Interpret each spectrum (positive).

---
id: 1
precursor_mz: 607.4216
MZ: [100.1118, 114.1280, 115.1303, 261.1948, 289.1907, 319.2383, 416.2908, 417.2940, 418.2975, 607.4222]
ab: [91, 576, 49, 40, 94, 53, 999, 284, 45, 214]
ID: Small ions: 114.1280 C7H16N+, 100.1118 C6H14N+. Formula: undetermined. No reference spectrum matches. Elutes at 3.4 min.

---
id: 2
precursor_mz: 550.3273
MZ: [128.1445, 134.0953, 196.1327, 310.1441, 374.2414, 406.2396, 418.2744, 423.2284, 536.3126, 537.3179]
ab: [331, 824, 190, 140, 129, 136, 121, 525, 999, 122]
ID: Tentative composition C32H44N3O5+. Elutes at 3.1 min.
Peak assignments: 134.0953 C9H12N+ | 196.1327 C11H18NO2+ | 310.1441 C19H20NO3+ | 374.2414 C21H32N3O3+ | 418.2744 C28H36NO2+ | 423.2284 C25H31N2O4+ | 536.3126 C31H42N3O5+

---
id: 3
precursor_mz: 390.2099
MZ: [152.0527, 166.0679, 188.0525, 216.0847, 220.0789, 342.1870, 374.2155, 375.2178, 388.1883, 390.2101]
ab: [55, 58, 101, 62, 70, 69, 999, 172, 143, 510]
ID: Candidate ion formulas, none certain: C22H32NO3S+, score 0.68. Top candidate: [M+H]+ of C22H31NO3S. Under C22H32NO3S+: peaks explained: 342.1870 C21H28NOS+, 220.0789 C12H14NOS+, 216.0847 C13H14NS+, 188.0525 C11H10NS+, 166.0679 C9H12NS+, 152.0527 C8H10NS+. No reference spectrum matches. Elutes at 3.2 min.

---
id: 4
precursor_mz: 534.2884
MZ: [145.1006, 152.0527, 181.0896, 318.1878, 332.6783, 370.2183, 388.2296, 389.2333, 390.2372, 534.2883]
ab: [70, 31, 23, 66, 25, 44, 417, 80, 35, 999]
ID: Precursor loses C6H10O4 to 388.2296. Small ions: 145.1006 C11H13+. Candidate ion formulas, none certain: C29H44NO6S+, score 0.20. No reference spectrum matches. Elutes at 3.2 min.

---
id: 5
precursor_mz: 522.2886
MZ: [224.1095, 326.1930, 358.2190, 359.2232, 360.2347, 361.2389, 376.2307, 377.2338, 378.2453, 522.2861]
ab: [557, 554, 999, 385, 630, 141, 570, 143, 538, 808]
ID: Precursor loses C6H10O4 to 376.2307, C6H10O5 to 360.2347. Candidate ion formulas, none certain: C28H44NO6S+, score 0.47. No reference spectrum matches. Elutes at 3.1 min.

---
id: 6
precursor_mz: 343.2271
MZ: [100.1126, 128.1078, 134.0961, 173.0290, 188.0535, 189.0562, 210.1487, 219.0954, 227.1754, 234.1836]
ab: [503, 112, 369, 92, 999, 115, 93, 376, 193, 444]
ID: Small ions: 134.0961 C9H12N+, 128.1078 C7H14NO+, 100.1126 C6H14N+. Formula: undetermined. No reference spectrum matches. Elutes at 3.3 min.

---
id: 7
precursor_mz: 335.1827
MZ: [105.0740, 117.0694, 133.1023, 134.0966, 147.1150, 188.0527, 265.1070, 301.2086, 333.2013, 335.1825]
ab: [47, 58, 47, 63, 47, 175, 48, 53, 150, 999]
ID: Tentative composition C17H28NaO5+. A better scan would help confirm this. Elutes at 3.4 min.

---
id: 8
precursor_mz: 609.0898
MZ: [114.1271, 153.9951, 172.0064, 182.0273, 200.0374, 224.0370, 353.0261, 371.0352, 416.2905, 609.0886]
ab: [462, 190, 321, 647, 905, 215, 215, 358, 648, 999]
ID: C24H31Cl2N2O8S2+; most likely C24H30Cl2N2O8S2 as [M+H]+. No structure assigned. Elutes at 3.5 min.
Peak assignments: 114.1271 C7H16N+ | 153.9951 C6H4NO2S+ | 172.0064 C6H6NO3S+ | 182.0273 C8H8NO2S+ | 200.0374 C8H10NO3S+ | 224.0370 C10H10NO3S+ | 609.0886 C24H31Cl2N2O8S2+ precursor

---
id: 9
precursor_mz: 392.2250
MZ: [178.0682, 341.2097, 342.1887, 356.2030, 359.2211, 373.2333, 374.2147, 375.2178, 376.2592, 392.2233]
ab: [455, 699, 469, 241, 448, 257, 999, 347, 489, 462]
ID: Tentative composition C22H34NO3S+. A better scan would help confirm this. Elutes at 3.7 min.
Peak assignments: 178.0682 C10H12NS+ | 341.2097 C22H29O3+ | 342.1887 C21H28NOS+ | 356.2030 C22H30NOS+ | 374.2147 C22H32NO2S+ | 392.2233 C22H34NO3S+ precursor

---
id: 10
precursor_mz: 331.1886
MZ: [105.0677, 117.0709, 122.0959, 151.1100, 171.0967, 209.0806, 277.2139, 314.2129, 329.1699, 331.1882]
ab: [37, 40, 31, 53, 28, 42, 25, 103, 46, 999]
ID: Tentative composition C20H27O4+. A better scan would help confirm this. Elutes at 3.7 min.

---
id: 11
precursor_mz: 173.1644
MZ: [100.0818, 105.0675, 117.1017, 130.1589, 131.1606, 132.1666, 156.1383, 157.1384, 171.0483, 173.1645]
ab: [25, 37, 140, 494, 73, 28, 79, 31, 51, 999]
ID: C9H21N2O+; most likely C9H20N2O as [M+H]+. No structure assigned. A better scan would help confirm this. Elutes at 3.1 min.
Peak assignments: 117.1017 C5H13N2O+ | 130.1589 C8H20N+ | 156.1383 C9H18NO+ | 173.1645 C9H21N2O+ precursor
Chance of each structure for C9H20N2O [M+H]+: 1,1-dibutylurea, CCCCN(CCCC)C(N)=O (23%) | 1,1-bis(2-methylpropyl)urea, CC(C)CN(CC(C)C)C(N)=O (3%) | not listed (74%)

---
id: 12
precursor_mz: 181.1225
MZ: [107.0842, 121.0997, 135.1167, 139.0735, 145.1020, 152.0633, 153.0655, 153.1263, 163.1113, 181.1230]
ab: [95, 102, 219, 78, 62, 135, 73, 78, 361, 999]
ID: [M+H]+ of C11H16O2; best candidate, uncertain: Dihydroactinidiolide, CC1(C)CCCC2(C)OC(=O)C=C12. A better scan would help confirm this. Elutes at 3.3 min.
Peak assignments: 135.1167 C10H15+ | 145.1020 C11H13+ | 153.1263 C10H17O+ | 163.1113 C11H15O+ | 181.1230 C11H17O2+ precursor
Chance of each structure for C11H16O2 [M+H]+: Dihydroactinidiolide, CC1(C)CCCC2(C)OC(=O)C=C12 (69%) | 3,6,6-trimethyl-4,5,7,7a-tetrahydro-1-benzofuran-2-one, CC1=C2CCC(C)(C)CC2OC1=O (6%) | 3,4-dimethyl-1-oxaspiro[4.5]dec-3-en-2-one, CC1=C(C)C2(CCCCC2)OC1=O (4%) | not listed (21%)

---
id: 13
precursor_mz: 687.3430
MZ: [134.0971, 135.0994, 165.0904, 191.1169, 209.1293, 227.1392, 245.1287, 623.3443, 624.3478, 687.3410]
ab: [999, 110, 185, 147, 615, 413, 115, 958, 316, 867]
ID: Tentative composition C35H51N4O8S+. Elutes at 3.2 min.
Peak assignments: 134.0971 C9H12N+ | 165.0904 C10H13O2+ | 191.1169 C11H15N2O+ | 209.1293 C11H17N2O2+ | 227.1392 C11H19N2O3+ | 245.1287 C14H17N2O2+ | 687.3410 C35H51N4O8S+ precursor

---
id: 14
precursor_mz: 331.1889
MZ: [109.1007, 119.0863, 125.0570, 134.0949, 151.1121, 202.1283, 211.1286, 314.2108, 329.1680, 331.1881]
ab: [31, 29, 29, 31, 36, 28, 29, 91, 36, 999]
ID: Tentative composition C20H27O4+. A better scan would help confirm this. Elutes at 3.6 min.

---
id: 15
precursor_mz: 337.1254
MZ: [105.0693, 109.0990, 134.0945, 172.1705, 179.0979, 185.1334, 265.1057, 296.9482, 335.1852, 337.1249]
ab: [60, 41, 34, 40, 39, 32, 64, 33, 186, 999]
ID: Small ions: 105.0693 C8H9+. Formula: undetermined. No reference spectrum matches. Elutes at 3.4 min.

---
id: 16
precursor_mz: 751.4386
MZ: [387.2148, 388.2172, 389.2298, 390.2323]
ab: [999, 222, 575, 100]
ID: Candidate ion formulas, none certain: C37H68O13P+, score 0.11. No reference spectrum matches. Elutes at 3.4 min.

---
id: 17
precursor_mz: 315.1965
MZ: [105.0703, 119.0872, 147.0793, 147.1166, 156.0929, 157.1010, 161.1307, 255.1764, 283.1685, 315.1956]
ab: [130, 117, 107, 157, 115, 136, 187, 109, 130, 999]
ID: Composition C20H27O3+; not identified further. Elutes at 3.3 min.
Peak assignments: 105.0703 C8H9+ | 147.0793 C10H11O+ | 147.1166 C11H15+ | 156.0929 C12H12+• | 157.1010 C12H13+ | 283.1685 C19H23O2+ | 315.1956 C20H27O3+ precursor
Chance of each structure for C20H28O4 [M+H-H2O]+: Kalkipyrone A, COc1oc(CC=C(C)CC=CC(C)=CC(C)O)c(C)c(=O)c1C (19%) | Solanapyrone m, COc1cc(C2(C)C(C)C=CC3CCCC(C)C32)oc(=O)c1CO (5%) | not listed (76%)

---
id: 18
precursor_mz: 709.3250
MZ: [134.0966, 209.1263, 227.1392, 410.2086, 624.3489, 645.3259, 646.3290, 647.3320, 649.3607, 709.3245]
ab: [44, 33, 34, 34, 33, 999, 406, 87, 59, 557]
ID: Tentative composition C35H50N4NaO8S+. This ion alone may not settle the call. Elutes at 3.2 min.
Peak assignments: 134.0966 C9H12N+ | 649.3607 C34H50N4NaO7+ | 709.3245 C35H50N4NaO8S+ precursor

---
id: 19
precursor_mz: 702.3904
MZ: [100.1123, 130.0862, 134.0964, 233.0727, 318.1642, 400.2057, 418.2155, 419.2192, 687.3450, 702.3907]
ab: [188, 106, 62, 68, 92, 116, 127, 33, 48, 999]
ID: Small ions: 134.0964 C9H12N+, 100.1123 C6H14N+. Formula: undetermined. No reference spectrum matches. Elutes at 3.3 min.

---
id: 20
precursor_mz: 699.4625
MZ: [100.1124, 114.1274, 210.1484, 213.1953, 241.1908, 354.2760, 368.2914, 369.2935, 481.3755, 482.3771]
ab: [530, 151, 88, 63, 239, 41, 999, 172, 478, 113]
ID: Small ions: 114.1274 C7H16N+, 100.1124 C6H14N+. Formula: undetermined. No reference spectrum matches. Elutes at 3.4 min.

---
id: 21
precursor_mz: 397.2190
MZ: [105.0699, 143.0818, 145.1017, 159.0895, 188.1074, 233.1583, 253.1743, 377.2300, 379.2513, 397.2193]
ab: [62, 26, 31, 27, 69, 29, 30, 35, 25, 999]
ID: Composition C19H34NaO7+; not identified further. This ion alone may not settle the call. Elutes at 3.5 min.

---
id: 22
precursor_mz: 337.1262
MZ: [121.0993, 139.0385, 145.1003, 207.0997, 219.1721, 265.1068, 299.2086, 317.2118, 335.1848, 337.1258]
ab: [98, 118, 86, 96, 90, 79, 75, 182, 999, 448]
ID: Tentative composition C15H22NaO7+. Much of the strong signal is not assigned to this ion. Elutes at 3.5 min.

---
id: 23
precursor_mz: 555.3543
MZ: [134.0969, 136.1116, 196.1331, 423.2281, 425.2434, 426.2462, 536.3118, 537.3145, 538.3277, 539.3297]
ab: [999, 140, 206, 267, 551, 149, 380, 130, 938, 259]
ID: Tentative composition C31H47N4O5+. Elutes at 3.0 min.
Peak assignments: 134.0969 C9H12N+ | 136.1116 C9H14N+ | 196.1331 C11H18NO2+ | 423.2281 C25H31N2O4+ | 425.2434 C25H33N2O4+ | 538.3277 C31H44N3O5+

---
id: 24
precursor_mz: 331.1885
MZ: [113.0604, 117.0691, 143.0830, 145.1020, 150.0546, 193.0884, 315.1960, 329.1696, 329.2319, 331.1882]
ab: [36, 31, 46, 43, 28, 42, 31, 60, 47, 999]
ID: Tentative composition C18H28NaO4+. A better scan would help confirm this. Elutes at 3.5 min.

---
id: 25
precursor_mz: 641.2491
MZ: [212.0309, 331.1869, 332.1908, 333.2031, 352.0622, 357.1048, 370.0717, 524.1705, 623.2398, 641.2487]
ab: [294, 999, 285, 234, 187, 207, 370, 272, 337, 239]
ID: Precursor loses H2O to 623.2398. Candidate ion formulas, none certain: C34H38N2NaO9+, score 0.54. Top candidate: [M+Na]+ of C34H38N2O9. Under C34H38N2NaO9+: main product ions: 623.2398 C34H36N2NaO8+, 370.0717 C22H12NO5+, 357.1048 C16H18N2NaO6+, 212.0309 C10H7NNaO3+. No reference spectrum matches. Elutes at 3.7 min.

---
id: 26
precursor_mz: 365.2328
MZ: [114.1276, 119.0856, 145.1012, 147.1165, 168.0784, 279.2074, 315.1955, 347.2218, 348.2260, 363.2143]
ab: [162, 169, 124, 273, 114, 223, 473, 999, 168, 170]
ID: C21H33O5+; most likely C21H32O5 as [M+H]+. No structure assigned. Elutes at 3.6 min.
Peak assignments: 119.0856 C9H11+ | 145.1012 C11H13+ | 147.1165 C11H15+ | 168.0784 C9H12O3+• | 315.1955 C20H27O3+ | 347.2218 C21H31O4+

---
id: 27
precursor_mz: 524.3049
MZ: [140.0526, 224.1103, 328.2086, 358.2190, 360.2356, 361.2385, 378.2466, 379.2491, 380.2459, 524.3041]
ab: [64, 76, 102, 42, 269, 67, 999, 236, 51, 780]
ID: Tentative composition C28H46NO6S+. Elutes at 3.1 min.
Peak assignments: 140.0526 C7H10NS+ | 224.1103 C12H18NOS+ | 328.2086 C21H30NS+ | 358.2190 C22H32NOS+ | 378.2466 C22H36NO2S+ | 380.2459 C18H38NO5S+ | 524.3041 C28H46NO6S+ precursor

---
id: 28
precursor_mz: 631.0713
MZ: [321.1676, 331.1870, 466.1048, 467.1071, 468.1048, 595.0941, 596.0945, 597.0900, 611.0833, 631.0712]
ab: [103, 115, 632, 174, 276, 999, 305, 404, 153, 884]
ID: C24H30Cl2N2NaO8S2+; most likely C24H30Cl2N2O8S2 as [M+Na]+. No structure assigned. This ion alone may not settle the call. Elutes at 3.6 min.
Peak assignments: 595.0941 C24H29ClN2NaO8S2+ | 631.0712 C24H30Cl2N2NaO8S2+ precursor

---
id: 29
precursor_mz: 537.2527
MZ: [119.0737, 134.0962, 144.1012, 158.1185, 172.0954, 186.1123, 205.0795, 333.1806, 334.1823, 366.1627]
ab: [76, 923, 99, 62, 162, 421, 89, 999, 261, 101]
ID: C29H37N4O4S+; most likely C29H36N4O4S as [M+H]+. No structure assigned. Likely class: Carboxylic acids and derivatives. Elutes at 3.6 min.
Peak assignments: 134.0962 C9H12N+ | 144.1012 C7H14NO2+ | 158.1185 C8H16NO2+ | 186.1123 C9H16NO3+ | 205.0795 C11H13N2S+ | 333.1806 C18H25N2O4+ | 366.1627 C21H24N3OS+
Chance of each structure for C29H36N4O4S [M+H]+: CC(O)C(=O)NC(C(=O)N(C)C(Cc1ccccc1)C(=O)NC(Cc1ccccc1)c1nccs1)C(C)C (in silico) (8%) | COCC(=O)NC(C(=O)N(C)C(Cc1ccccc1)C(=O)NC(Cc1ccccc1)c1nccs1)C(C)C (in silico) (4%) | not listed (88%)

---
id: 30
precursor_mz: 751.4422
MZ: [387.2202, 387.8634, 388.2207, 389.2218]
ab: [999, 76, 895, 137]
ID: Tentative composition C42H64NaO10+. Elutes at 3.3 min.
Peak assignments: 387.2202 C16H35O10+
Chance of each structure for C21H32O5 [2M+Na]+: CC(C)=CCC(O)C1(O)C(O)=C(C(=O)CC(C)C)C(=O)C1CC=C(C)C (30%) | not listed (70%)

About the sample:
Source: Cyanobacteria
Mass spectrometer: maXis
Dataset: Cyanobacteria Plate 32 33 34
Accession: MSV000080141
